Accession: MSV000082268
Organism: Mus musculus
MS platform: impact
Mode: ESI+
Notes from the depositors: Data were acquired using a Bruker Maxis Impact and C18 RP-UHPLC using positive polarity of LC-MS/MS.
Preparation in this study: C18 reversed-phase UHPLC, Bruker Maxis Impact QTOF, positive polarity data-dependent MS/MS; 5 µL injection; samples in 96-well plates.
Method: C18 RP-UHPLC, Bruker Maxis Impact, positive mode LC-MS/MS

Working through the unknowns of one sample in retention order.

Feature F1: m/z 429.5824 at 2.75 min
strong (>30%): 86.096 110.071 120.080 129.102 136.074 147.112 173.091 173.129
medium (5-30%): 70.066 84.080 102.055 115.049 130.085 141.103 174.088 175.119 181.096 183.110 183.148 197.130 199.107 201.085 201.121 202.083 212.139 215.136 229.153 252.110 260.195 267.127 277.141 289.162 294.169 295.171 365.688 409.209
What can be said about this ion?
By mass alone: 115.049 C4H7N2O2+, 102.055 C4H8NO2+, 86.096 C5H12N+, 84.080 C5H10N+, 70.066 C4H8N+. Commonly read as 86.096 (leucine or isoleucine immonium), 70.066 (proline immonium), though other structures fit. Formula: undetermined. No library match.

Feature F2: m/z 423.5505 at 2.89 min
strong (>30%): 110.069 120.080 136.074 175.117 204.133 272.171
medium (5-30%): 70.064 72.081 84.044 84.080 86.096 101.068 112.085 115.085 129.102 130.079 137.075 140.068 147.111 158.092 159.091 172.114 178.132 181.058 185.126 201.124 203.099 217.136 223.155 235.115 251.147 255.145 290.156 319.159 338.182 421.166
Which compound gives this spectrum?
By mass alone: 147.111 C6H15N2O2+, 115.085 C5H11N2O+, 86.096 C5H12N+, 84.080 C5H10N+, 84.044 C4H6NO+, 72.081 C4H10N+, 70.064 C4H8N+. Commonly read as 86.096 (leucine or isoleucine immonium), though other structures fit. Formula: undetermined. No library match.

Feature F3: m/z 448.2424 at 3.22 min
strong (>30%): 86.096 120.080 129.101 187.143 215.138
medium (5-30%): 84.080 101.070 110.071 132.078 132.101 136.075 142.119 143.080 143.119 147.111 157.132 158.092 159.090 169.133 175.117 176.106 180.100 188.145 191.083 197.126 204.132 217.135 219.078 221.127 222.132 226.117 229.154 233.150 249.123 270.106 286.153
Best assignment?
By mass alone: 147.111 C6H15N2O2+, 101.070 C4H9N2O+, 86.096 C5H12N+, 84.080 C5H10N+. Commonly read as 86.096 (leucine or isoleucine immonium), though other structures fit. Tentative formulas, best first: C23H34N3O6+ (96% of fragment height). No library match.

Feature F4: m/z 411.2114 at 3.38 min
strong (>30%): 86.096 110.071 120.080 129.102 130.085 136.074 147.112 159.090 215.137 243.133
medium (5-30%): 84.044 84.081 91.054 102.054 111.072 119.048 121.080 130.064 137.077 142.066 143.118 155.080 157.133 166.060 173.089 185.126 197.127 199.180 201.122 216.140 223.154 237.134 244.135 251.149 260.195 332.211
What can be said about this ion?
By mass alone: 143.118 C7H15N2O+, 102.054 C4H8NO2+, 91.054 C7H7+, 86.096 C5H12N+, 84.081 C5H10N+, 84.044 C4H6NO+. Commonly read as 91.054 (benzyl or tropylium), 86.096 (leucine or isoleucine immonium), 84.044 (glutamate or glutamine fragment), though other structures fit. Tentative formulas, best first: C19H28N6NaO3+ (100% of fragment height); C20H31N2O7+ (96% of fragment height). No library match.

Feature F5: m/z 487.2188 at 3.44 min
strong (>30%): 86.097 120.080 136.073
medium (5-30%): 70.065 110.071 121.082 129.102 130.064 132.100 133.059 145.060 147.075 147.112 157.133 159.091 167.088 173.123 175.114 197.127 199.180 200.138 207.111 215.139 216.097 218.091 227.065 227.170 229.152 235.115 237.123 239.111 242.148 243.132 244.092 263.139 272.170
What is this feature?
By mass alone: 157.133 C8H17N2O+, 130.064 C9H8N+, 86.097 C5H12N+, 70.065 C4H8N+. Commonly read as 86.097 (leucine or isoleucine immonium), though other structures fit. Formula: undetermined. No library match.

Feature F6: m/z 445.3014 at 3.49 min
strong (>30%): 86.096 [C5H12N+] 120.080 159.090 [C10H11N2+] 185.164 [C10H21N2O+] 187.142 [C9H19N2O2+] 213.158 [C11H21N2O2+]
medium (5-30%): 72.081 [C4H10N+] 84.079 110.071 [C5H8N3+] 121.084 129.101 136.075 [C8H10NO+] 143.114 160.094 166.082 170.060 [C11H8NO+] 173.127 [C8H17N2O2+] 185.127 [C9H17N2O2+] 186.166 187.084 [C11H11N2O+] 199.179 [C11H23N2O+] 201.119 215.137 [C10H19N2O3+] 217.152 [C10H21N2O3+] 231.169 [C11H23N2O3+] 249.119
weak (<5%): 130.065 [C9H8N+] 132.078 132.100 147.109 155.079 189.084 [C7H13N2O4+] 197.127 [C10H17N2O2+] 211.143 [C11H19N2O2+] 214.156 [C15H20N+] 231.114 [C18H15+]
What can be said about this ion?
Ion formula probably C21H41N4O6+. Confidence 0.58.

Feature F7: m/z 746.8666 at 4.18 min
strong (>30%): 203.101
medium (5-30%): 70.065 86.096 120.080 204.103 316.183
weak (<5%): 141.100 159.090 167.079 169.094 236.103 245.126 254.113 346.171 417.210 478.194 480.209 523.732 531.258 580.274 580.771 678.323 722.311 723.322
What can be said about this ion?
By mass alone: 86.096 C5H12N+, 70.065 C4H8N+. Formula: undetermined. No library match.

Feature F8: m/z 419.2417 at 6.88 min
strong (>30%): 197.079 [C10H13O4+]
medium (5-30%): 81.070 [C6H9+] 109.099 [C8H13+] 123.117 [C9H15+] 135.080 [C9H11O+] 135.115 [C10H15+] 136.051 147.114 151.076 151.110 [C10H15O+] 169.087 182.057 187.072 189.090 [C12H13O2+] 195.100 [C11H15O3+] 198.081 221.076 222.119 229.087 231.099 [C14H15O3+] 233.118 235.093 [C13H15O4+] 245.114 [C15H17O3+] 251.126 [C14H19O4+] 337.210 399.325
weak (<5%): 121.100 [C9H13+] 154.056 161.128 199.148 207.101 [C12H15O3+] 213.089 [C14H13O2+] 215.107 235.130 [C14H19O3+] 239.101 331.201
Annotation?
Ion formula probably C24H35O6+. Confidence 0.70.
